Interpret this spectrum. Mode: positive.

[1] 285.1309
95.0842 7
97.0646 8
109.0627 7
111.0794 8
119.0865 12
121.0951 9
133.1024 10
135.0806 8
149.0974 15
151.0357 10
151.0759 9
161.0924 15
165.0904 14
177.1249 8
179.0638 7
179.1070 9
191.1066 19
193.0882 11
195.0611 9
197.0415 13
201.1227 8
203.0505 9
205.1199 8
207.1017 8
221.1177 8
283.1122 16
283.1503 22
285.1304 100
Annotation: Tentative composition C12H22NaO6+. Another ion of the same compound would help confirm this. Elutes at 2.5 min.

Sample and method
Organism: Atta texana
MS platform: maXis
Extract: dichloromethane-methanol (2:1)
Method: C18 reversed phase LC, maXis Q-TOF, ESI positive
Material: fungus garden
Setting: fungus garden layer C
Data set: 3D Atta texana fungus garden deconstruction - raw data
Tags: Atta texana, Fungus-growing Atta texana
Repository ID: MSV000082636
